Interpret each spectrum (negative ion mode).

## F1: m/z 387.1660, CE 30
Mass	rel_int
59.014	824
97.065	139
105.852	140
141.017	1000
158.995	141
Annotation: The ion is C18H27O9-. This scan alone may not settle the call. Much of the strong signal is not assigned to this ion. The spectrum may be mixed. Retention 18.4 min.

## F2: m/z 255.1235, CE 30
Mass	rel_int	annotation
87.009	635	C3H3O3-
95.946	567
255.123	1000	precursor
Annotation: Ion formula probably C13H19O5-. This scan alone may not settle the call. Estimated probability 0.87. The spectrum may be mixed. Retention 18.4 min.

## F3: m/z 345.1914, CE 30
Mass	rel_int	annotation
59.014	1000	C2H3O2-
87.009	319	C3H3O3-
136.014	172
176.815	158
Annotation: Ion formula probably C17H29O7-. Estimated probability 0.77. The spectrum may be mixed. Retention 18.4 min.

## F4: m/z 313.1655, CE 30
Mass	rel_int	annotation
59.014	760	C2H3O2-
87.009	522	C3H3O3-
91.022	1000
313.166	480	precursor
Annotation: Ion formula probably C16H25O6-. This scan alone may not settle the call. Estimated probability 0.86. The spectrum may be mixed. Retention 18.4 min.

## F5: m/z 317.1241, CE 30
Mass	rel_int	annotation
57.035	111	C3H5O-
59.014	1000	C2H3O2-
87.009	191	C3H3O3-
99.045	420	C5H7O2-
113.061	123	C6H9O2-
235.974	109
257.141	128
Annotation: Ion formula probably C14H21O8-. Estimated probability 0.57. The spectrum may be mixed. Retention 18.4 min.

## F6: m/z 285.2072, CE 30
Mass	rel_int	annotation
59.014	978	C2H3O2-
87.008	209	C3H3O3-
92.960	177
121.030	1000	C7H5O2-
285.208	655	precursor
Annotation: The ion is C16H29O4-. This scan alone may not settle the call. Estimated probability 0.97. The spectrum may be mixed. Retention 18.4 min.

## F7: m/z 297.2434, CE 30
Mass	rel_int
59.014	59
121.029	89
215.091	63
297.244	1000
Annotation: Ion formula probably C18H33O3-. The spectrum may be mixed. Retention 18.4 min.

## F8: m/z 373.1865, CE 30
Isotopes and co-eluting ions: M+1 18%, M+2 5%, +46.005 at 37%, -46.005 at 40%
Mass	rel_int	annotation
50.016	216	C4H2-•
59.014	1000	C2H3O2-
100.896	245
176.926	220
Annotation: Ion formula probably C18H29O8-. Estimated probability 0.64. Retention 18.4 min.

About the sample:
Organism: Caenorhabditis elegans
Mass spectrometer: Thermo Orbitrap ID-X Tribrid
Genotype: osm-8(dr170) mutant
Time: day 1 adult
Medium: NGM plates with OP50, 51 mM NaCl
Material: whole worms (day 1 adults)
Method: negative mode lipidomics, C18
Sample: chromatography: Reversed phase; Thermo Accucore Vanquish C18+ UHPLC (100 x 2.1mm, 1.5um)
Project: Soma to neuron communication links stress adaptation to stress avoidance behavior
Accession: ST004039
